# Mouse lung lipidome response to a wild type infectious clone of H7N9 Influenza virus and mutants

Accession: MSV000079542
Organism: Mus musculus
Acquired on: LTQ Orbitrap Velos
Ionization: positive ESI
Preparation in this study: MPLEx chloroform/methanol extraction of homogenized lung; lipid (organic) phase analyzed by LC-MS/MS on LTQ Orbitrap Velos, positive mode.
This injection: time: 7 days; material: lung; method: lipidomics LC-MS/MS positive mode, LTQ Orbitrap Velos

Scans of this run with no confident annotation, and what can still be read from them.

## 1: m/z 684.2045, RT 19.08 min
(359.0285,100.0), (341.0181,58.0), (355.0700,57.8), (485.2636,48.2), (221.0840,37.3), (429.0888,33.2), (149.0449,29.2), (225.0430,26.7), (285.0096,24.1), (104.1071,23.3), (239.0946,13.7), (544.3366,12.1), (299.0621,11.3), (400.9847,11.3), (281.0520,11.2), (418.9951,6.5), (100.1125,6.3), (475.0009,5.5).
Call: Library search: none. No formula scored well. Small ions: 104.1071 C5H14NO+, 100.1125 C6H14N+.

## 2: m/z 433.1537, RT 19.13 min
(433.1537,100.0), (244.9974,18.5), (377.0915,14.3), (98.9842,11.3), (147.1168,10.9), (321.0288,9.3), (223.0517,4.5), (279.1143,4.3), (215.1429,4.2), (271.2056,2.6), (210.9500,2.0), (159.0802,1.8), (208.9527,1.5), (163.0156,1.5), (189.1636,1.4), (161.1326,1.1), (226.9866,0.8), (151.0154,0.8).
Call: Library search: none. Formula candidates: C24H27NaO4P+ (93% of fragment height). Precursor loses C4H8 to 377.0915. Small ions: 161.1326 C12H17+, 147.1168 C11H15+.

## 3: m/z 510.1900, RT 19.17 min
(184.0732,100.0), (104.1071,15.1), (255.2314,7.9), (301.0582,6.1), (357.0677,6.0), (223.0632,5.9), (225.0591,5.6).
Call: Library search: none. Formula candidates: C23H32N3O8S+ (85% of fragment height). Small ions: 104.1071 C5H14NO+.

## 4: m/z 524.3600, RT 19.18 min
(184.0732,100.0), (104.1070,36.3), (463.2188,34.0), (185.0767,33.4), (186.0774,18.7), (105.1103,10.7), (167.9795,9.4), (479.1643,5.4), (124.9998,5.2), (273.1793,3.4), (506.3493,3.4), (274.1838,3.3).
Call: Ion formula probably C26H53NO7P+. What was isolated is the M+2 isotope of that ion. Estimated probability 0.52.

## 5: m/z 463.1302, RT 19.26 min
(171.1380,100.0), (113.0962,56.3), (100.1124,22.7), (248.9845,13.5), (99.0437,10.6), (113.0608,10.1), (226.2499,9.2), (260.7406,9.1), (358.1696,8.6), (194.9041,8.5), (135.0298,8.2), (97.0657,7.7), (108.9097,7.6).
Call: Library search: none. Formula candidates: C16H23N4O12+ (61% of fragment height). Top candidate: [M+H]+ of C16H22N4O12. Under C16H23N4O12+: main product ions: 248.9845 C2H5N2O12+, 171.1380 C10H19O2+, 113.0962 C7H13O+, 100.1124 C6H14N+, 99.0437 C5H7O2+, 97.0657 C6H9O+.

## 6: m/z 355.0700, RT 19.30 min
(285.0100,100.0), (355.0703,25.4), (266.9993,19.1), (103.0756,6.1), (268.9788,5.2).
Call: Reads as siloxane background ion. Estimated probability 0.95.

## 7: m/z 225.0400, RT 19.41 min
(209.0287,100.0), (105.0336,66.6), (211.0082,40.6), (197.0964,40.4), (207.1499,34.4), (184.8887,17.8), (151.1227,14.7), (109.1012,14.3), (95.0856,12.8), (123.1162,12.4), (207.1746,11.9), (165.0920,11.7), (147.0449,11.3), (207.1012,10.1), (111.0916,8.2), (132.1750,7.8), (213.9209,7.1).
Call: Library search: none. No formula scored well.

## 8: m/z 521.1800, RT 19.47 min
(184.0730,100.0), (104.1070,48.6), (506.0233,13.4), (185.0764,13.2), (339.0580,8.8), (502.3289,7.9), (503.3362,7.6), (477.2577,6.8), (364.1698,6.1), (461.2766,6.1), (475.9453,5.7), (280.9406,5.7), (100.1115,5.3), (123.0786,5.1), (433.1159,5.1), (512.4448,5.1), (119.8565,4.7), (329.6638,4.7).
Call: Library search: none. No formula scored well. Small ions: 104.1070 C5H14NO+, 100.1115 C6H14N+.

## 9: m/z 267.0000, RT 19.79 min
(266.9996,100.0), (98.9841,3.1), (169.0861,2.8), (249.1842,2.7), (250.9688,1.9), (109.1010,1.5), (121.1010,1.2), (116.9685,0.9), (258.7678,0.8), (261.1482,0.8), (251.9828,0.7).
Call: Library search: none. No formula scored well.

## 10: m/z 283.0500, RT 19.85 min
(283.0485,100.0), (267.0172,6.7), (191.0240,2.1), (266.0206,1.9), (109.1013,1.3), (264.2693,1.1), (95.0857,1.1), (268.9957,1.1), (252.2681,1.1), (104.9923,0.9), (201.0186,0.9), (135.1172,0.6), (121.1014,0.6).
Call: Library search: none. Formula candidates: C10H11N4O4S+ (43% of fragment height). Small ions: 95.0857 C7H11+.

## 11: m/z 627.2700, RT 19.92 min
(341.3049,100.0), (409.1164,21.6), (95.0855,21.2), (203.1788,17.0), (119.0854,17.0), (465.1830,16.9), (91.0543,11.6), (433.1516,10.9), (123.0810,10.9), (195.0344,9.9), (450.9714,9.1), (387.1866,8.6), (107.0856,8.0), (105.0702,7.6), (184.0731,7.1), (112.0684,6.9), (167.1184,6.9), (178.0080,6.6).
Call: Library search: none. No formula scored well. Small ions: 167.1184 C9H15N2O+, 123.0810 C8H11O+, 119.0854 C9H11+, 107.0856 C8H11+, 105.0702 C8H9+, 95.0855 C7H11+, 91.0543 C7H7+.

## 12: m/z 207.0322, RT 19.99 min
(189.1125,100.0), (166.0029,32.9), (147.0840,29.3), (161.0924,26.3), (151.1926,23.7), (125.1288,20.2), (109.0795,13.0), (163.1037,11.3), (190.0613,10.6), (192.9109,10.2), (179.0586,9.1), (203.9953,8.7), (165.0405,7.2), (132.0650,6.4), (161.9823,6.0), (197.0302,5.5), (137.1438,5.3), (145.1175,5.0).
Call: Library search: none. No formula scored well.

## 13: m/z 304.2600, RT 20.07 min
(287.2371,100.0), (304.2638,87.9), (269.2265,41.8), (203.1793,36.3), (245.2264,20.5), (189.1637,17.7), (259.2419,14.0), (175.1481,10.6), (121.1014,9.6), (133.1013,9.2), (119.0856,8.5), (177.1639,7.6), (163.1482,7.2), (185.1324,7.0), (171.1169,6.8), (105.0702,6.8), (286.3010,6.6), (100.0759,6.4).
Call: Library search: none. No formula scored well. Small ions: 100.0759 C5H10NO+.

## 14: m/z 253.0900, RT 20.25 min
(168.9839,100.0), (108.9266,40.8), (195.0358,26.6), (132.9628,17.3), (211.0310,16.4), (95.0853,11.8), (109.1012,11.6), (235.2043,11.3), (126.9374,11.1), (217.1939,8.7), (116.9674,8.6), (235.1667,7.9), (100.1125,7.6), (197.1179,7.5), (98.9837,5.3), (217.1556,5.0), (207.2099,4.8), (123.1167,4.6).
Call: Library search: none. No formula scored well. Small ions: 109.1012 C8H13+, 95.0853 C7H11+.

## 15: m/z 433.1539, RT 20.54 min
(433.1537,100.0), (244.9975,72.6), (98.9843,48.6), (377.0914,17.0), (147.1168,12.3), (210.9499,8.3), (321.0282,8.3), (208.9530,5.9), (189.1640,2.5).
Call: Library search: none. No formula scored well. Precursor loses C4H8 to 377.0914. Small ions: 147.1168 C11H15+.

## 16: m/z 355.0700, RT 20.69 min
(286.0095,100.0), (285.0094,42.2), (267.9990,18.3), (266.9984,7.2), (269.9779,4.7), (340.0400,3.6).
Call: Reads as siloxane background ion. A better scan would help confirm this. Estimated probability 0.93.

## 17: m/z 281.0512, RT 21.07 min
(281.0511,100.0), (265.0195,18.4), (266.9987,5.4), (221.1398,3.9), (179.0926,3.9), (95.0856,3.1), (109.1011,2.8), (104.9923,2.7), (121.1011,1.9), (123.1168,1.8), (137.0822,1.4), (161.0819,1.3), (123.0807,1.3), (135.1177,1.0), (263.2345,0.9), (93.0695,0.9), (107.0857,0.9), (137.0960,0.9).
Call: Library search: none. No formula scored well.

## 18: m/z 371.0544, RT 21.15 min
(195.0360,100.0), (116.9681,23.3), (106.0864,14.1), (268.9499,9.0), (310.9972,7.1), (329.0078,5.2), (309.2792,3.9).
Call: Reads as metal adduct ion. Estimated probability 0.78.

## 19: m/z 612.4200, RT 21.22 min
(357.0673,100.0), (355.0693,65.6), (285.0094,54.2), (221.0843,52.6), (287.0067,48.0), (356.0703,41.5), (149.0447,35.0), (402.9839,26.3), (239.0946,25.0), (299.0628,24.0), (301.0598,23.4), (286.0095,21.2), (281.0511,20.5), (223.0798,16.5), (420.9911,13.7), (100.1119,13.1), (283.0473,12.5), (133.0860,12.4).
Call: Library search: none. No formula scored well. Small ions: 133.0860 C6H13O3+, 100.1119 C6H14N+.

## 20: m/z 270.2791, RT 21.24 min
(158.1538,100.0) [C9H20NO+ (C8H16 lost)], (270.2790,91.6) [precursor], (159.1572,76.9).
Call: C17H36NO+; most likely C17H35NO as [M+H]+. No structure assigned. Likely class: Fatty Acyls. Estimated probability 0.83.
Structure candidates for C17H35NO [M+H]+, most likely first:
N-octylnonanamide, CCCCCCCCNC(=O)CCCCCCCC 0.14
N-nonyloctanamide, CCCCCCCCCNC(=O)CCCCCCC 0.03
something else 0.83

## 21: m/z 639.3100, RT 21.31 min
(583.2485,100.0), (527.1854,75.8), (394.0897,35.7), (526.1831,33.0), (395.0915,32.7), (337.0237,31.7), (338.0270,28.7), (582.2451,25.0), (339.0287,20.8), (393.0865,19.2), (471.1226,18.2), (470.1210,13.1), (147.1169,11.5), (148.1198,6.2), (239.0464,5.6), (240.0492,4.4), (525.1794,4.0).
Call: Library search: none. No formula scored well. Precursor loses C4H8 to 583.2485. Small ions: 147.1169 C11H15+.

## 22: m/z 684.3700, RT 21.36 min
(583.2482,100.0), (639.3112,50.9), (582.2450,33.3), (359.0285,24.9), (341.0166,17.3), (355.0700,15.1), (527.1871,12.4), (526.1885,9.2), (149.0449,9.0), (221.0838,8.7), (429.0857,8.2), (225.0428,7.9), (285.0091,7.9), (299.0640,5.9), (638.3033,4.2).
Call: Reads as siloxane background ion. Estimated probability 0.95.

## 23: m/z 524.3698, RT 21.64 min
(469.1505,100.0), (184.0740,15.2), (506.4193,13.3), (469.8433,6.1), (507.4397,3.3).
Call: Ion formula probably C26H55NO7P+. A better scan would help confirm this. Some main peaks are unassigned, so the spectrum may be mixed.

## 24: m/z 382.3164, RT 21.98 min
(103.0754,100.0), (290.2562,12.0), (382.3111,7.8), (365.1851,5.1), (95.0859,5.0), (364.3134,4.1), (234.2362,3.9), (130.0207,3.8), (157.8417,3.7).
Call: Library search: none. No formula scored well. Small ions: 103.0754 C5H11O2+.

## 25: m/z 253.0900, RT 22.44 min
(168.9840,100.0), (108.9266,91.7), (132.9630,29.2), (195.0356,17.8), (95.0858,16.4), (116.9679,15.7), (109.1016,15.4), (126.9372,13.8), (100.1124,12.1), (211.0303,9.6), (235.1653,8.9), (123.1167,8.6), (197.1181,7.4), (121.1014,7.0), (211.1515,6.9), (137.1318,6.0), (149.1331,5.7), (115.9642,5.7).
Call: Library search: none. No formula scored well. Small ions: 149.1331 C11H17+, 123.1167 C9H15+, 121.1014 C9H13+, 109.1016 C8H13+, 95.0858 C7H11+.
